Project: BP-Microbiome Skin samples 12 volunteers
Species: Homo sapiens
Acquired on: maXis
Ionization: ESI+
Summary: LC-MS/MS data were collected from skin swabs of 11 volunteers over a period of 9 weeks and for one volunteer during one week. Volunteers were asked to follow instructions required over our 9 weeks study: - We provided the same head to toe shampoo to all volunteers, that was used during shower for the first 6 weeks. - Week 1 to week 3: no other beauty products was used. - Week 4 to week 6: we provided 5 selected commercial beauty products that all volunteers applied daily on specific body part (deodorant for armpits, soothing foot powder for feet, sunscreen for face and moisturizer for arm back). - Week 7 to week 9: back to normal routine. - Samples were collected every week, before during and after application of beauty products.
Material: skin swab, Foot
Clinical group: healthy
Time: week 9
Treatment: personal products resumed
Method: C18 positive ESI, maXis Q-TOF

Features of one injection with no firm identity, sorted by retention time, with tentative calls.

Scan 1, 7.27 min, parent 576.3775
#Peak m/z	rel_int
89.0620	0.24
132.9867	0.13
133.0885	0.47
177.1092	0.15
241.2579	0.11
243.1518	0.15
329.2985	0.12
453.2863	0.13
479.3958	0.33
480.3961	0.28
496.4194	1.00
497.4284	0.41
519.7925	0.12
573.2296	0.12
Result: Losses from the precursor: SO3 to 496.4194.

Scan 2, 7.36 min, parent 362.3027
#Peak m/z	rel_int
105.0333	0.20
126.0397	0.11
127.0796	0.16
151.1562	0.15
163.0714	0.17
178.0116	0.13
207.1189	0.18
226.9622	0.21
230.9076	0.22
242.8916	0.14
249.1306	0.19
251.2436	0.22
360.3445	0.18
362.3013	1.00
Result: Tentative composition C21H41NNaO2+. This ion alone may not settle the call.

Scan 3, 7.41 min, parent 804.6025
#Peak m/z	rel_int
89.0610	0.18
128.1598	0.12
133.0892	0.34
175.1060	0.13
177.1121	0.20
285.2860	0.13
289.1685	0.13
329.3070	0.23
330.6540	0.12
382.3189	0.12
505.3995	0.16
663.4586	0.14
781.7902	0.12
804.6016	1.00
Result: Small ions: 89.0610 C4H9O2+.

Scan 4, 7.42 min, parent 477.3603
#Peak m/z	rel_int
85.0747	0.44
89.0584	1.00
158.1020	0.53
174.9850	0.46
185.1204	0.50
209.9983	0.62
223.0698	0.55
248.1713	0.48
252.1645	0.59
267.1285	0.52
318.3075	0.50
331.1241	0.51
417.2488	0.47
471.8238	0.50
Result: Tentative composition C29H49O5+. This scan alone may not settle the call. Some main peaks are unassigned, so the spectrum may be mixed.

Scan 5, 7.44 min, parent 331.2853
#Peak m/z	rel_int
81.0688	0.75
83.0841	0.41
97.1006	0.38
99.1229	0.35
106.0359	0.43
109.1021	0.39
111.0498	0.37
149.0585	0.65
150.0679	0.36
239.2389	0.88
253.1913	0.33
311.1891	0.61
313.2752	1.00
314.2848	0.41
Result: Tentative composition C19H39O4+.

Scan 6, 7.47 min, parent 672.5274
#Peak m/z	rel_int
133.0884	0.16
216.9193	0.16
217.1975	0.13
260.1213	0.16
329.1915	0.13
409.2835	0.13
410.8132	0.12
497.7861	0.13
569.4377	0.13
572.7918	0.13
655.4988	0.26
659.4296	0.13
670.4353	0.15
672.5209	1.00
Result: Tentative composition C34H74NO11+. This scan alone may not settle the call.

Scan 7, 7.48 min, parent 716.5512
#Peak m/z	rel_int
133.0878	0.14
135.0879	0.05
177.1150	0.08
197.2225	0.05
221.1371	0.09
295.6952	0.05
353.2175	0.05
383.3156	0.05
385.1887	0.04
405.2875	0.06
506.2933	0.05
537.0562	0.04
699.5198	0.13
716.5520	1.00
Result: Tentative composition C36H78NO12+.

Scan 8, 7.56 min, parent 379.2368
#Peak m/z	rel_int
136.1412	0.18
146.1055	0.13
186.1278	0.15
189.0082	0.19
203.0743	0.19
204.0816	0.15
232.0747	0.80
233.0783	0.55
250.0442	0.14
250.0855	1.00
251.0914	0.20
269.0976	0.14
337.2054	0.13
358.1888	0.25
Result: [M+NH4]+ of C24H27NO2; probably Octocrylene, CCCCC(CC)COC(=O)C(C#N)=C(c1ccccc1)c1ccccc1 or a near isomer. Some main peaks are unassigned, so the spectrum may be mixed.

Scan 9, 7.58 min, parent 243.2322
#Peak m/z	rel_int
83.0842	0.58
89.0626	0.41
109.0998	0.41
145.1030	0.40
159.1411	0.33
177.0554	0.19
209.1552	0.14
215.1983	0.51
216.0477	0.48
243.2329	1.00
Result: Tentative composition C15H31O2+.

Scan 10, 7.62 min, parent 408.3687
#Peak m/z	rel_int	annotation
89.0606	0.12
127.1536	0.05
133.0859	0.09
177.1150	0.05
195.1228	0.20	C8H19O5+
310.2751	0.05	C19H36NO2+ (C3H14O3 lost)
391.3426	1.00	C22H47O5+ (NH3 lost)
392.3472	0.27
393.3451	0.04
Result: [M+NH4]+ of C22H46O5; a weak lead is 2-[2-[2-(2-tetradecoxyethoxy)ethoxy]ethoxy]ethanol, CCCCCCCCCCCCCCOCCOCCOCCOCCO or something close to it. Class: Organooxygen compounds.
Chance of each structure for C22H46O5 [M+NH4]+: 2-[2-[2-(2-tetradecoxyethoxy)ethoxy]ethoxy]ethanol, CCCCCCCCCCCCCCOCCOCCOCCOCCO, p=0.59 | not listed, p=0.41

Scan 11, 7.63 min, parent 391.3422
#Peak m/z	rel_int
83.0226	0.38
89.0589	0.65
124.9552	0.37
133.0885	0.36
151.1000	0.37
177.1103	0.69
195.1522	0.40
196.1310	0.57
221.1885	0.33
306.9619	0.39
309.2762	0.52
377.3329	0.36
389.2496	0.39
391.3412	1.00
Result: Tentative composition C22H47O5+. This scan alone may not settle the call. Some main peaks are unassigned, so the spectrum may be mixed.

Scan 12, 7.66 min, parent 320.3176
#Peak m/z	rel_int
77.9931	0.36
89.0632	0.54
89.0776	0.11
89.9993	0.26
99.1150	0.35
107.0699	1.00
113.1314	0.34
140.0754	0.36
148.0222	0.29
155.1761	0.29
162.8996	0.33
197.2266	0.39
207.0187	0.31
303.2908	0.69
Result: The ion is C18H42NO3+. This scan alone may not settle the call. Some main peaks are unassigned, so the spectrum may be mixed.

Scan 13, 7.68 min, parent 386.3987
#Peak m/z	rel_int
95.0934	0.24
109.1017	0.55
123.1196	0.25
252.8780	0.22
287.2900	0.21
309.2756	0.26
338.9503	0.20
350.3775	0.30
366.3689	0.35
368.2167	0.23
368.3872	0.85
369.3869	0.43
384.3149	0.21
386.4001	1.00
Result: Tentative composition C24H52NO2+. Some main peaks are unassigned, so the spectrum may be mixed.

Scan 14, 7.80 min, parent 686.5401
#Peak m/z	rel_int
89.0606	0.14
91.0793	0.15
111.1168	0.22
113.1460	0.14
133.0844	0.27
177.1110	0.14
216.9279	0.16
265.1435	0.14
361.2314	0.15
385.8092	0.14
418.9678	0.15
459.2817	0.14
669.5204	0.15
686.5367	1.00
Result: Tentative composition C35H76NO11+. This scan alone may not settle the call.

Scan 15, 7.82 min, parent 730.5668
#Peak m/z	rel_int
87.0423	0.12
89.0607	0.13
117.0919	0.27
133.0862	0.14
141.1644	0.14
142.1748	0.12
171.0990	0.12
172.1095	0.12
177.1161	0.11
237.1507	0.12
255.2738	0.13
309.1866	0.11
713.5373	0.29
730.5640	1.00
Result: Tentative composition C37H80NO12+.
